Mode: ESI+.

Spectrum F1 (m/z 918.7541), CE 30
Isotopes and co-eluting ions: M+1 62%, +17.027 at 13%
81.0707 100 C6H9+
95.0864 80 C7H11+
93.0704 73 C7H9+
109.1014 66 C8H13+
69.0707 61 C5H9+
67.0552 57 C5H7+
83.0864 55 C6H11+
135.1173 53 C10H15+
121.1014 51 C9H13+
573.4844 46
261.2206 43
79.0549 43 C6H7+
133.1012 42 C10H13+
603.5363 41 C39H71O4+
703.9404 37
123.1178 37 C9H15+
339.2906 37 C21H39O3+
131.0860 36 C10H11+
617.5123 36
117.0703 36 C9H9+
413.4689 36
97.1016 35 C7H13+
Interpretation: Best ion formula, uncertain: C59H100NO6+. It comes off at 209 s.

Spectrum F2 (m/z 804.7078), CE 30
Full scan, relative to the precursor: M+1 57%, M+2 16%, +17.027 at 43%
264.2678 100 C16H35NNa+
95.0861 38 C7H11+
340.8936 28
184.0716 25
302.8794 24
505.4164 23
81.0704 22 C6H9+
380.7782 21
118.9695 21
63.9282 20
57.0707 18 C4H9+
Interpretation: Best ion formula, uncertain: C48H95NNaO6+. Another ion of the same compound would help confirm this. Estimated probability 0.73. It comes off at 210 s.

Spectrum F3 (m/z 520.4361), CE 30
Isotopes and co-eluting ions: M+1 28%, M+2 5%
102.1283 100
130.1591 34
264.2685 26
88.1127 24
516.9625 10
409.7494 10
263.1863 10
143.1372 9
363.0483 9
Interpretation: Candidate ion formulas, none certain: C32H58NO4+ (score 0.24, explains 36%). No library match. It comes off at 211 s.

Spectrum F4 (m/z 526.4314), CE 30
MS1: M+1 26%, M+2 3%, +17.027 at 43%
89.0604 100
133.0861 66
97.1033 17
177.1124 17
250.2868 16
318.0067 15
87.0438 15 C4H7O2+
307.8326 15
57.0707 15 C4H9+
154.0380 14
Interpretation: Best ion formula, uncertain: C27H60NO8+. Estimated probability 0.62. It comes off at 211 s.
Chance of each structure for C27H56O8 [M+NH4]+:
CCCCCCCCCCCCCOCCOCCOCCOCCOCCOCCOCCO: 23%
CC(C)CCCCCCCCCCOCCOCCOCCOCCOCCOCCOCCO: 3%
CCCCCCCCCCCC(C)OCCOCCOCCOCCOCCOCCOCCO (in silico): 3%
none of these: 71%

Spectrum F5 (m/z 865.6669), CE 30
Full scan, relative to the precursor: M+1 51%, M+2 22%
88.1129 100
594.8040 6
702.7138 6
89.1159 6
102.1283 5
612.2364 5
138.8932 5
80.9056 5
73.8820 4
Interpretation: No formula scored well. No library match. It comes off at 211 s.

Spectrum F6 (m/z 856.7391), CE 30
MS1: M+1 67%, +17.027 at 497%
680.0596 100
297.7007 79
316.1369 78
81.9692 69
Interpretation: Best ion formula, uncertain: C54H98NO6+. A better scan would help confirm this. Much of the strong signal is not assigned to this ion. It comes off at 212 s.

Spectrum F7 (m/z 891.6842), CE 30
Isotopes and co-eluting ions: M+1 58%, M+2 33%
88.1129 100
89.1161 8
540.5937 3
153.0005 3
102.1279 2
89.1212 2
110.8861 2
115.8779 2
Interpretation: The ion is C55H96KO6+. Another ion of the same compound would help confirm this. Much of the strong signal is not assigned to this ion. It comes off at 212 s.

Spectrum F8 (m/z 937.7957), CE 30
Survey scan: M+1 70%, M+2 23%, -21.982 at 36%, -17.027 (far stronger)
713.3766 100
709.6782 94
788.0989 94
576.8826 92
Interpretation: Best ion formula, uncertain: C59H105N2O6+. Another ion of the same compound would help confirm this. Much of the strong signal is not assigned to this ion. It comes off at 212 s.

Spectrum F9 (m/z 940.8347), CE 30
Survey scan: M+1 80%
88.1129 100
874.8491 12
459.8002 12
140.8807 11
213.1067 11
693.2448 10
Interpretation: Best ion formula, uncertain: C60H110NO6+. A better scan would help confirm this. Estimated probability 0.79. It comes off at 212 s.

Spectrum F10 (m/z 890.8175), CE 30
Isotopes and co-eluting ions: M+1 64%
88.1129 100
74.0972 10
442.2040 5
193.1437 4 C9H21O4+
302.3378 4
115.1389 4
Interpretation: Best ion formula, uncertain: C56H108NO6+. Estimated probability 0.85. It comes off at 214 s.

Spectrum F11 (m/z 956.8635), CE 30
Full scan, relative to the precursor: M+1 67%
102.1283 100
74.0972 17
88.1128 15
100.1126 9
859.5898 8
364.8208 7
913.4562 7
812.3140 6
399.9375 6
113.9236 6
413.2873 6 C30H37O+
119.9182 6
151.0982 6 C6H15O4+
Interpretation: Best ion formula, uncertain: C61H114NO6+. A better scan would help confirm this. Estimated probability 0.70. It comes off at 215 s.

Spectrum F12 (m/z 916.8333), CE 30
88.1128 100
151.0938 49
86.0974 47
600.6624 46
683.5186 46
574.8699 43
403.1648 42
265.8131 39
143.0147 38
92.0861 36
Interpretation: Best ion formula, uncertain: C58H110NO6+. Much of the strong signal is not assigned to this ion. It comes off at 215 s.

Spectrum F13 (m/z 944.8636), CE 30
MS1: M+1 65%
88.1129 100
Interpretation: Best ion formula, uncertain: C60H114NO6+. Estimated probability 0.82. It comes off at 215 s.

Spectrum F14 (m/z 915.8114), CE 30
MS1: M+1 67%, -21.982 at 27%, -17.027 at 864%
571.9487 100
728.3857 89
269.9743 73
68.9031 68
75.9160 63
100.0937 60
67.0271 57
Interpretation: The ion is C57H107N2O6+. Another ion of the same compound would help confirm this. Much of the strong signal is not assigned to this ion. It comes off at 216 s.

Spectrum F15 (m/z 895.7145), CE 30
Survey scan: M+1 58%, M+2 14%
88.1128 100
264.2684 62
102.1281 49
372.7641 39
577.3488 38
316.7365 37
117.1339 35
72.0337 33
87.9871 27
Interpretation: Best ion formula, uncertain: C55H100KO6+. Another ion of the same compound would help confirm this. Much of the strong signal is not assigned to this ion. It comes off at 216 s.

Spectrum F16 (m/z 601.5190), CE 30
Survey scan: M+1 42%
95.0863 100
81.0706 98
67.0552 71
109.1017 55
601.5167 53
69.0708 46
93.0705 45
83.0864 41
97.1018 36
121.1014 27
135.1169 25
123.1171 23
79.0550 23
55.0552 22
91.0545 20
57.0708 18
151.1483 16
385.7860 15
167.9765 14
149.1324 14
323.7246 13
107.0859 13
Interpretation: Candidate ion formulas, none certain: C39H69O4+ (score 0.90, explains 79%). The first would be C39H68O4 as [M+H]+. Under C39H69O4+: main product ions: 151.1483 C11H19+, 149.1324 C11H17+, 135.1169 C10H15+, 123.1171 C9H15+, 121.1014 C9H13+, 109.1017 C8H13+, 107.0859 C8H11+, 97.1018 C7H13+, 95.0863 C7H11+, 93.0705 C7H9+, 91.0545 C7H7+, 83.0864 C6H11+, 81.0706 C6H9+, 79.0550 C6H7+, 69.0708 C5H9+, 67.0552 C5H7+, 57.0708 C4H9+, 55.0552 C4H7+. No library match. It comes off at 216 s.

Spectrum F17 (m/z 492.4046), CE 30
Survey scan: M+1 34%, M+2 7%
102.1284 100 C6H16N+
88.1128 6 C5H14N+
60.0818 5 C3H10N+
74.0971 3
124.1361 3
157.8502 2
384.4697 2
Interpretation: Best ion formula, uncertain: C30H54NO4+. Estimated probability 0.65. It comes off at 217 s.

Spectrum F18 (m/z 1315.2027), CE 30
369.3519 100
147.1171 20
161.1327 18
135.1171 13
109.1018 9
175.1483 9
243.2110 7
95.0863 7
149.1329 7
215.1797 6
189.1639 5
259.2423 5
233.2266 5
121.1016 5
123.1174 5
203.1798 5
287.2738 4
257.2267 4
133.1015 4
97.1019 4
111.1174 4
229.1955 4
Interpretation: The ion is C90H156NO4+. Another ion of the same compound would help confirm this. It comes off at 217 s.

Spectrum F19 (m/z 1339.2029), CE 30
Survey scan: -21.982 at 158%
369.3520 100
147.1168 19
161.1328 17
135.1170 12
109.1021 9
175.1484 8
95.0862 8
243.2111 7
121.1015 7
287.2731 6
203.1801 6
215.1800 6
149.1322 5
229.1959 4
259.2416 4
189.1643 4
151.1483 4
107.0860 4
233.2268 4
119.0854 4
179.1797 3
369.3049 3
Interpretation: No formula scored well. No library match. It comes off at 217 s.

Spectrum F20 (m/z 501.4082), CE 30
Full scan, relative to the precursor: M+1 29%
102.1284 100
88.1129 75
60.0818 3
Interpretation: Candidate ion formulas, none certain: C28H57N2O3S+ (score 0.22, explains 77%). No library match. It comes off at 217 s.

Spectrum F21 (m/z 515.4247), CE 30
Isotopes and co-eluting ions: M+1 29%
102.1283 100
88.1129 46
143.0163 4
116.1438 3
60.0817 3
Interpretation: No formula scored well. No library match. It comes off at 217 s.

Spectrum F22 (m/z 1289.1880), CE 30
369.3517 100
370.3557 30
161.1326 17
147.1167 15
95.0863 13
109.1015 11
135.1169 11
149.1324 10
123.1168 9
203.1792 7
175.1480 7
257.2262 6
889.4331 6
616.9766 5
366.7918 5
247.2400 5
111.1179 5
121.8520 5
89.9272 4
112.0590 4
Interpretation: No formula scored well. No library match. It comes off at 217 s.

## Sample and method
Organism: Homo sapiens
Mass spectrometer: Thermo Q Exactive Orbitrap
This injection: extract: methanol; material: whole blood; clinical group: healthy control; method: reversed-phase C18, positive mode; disease state: Healthy control; sample source: Whole blood
Project: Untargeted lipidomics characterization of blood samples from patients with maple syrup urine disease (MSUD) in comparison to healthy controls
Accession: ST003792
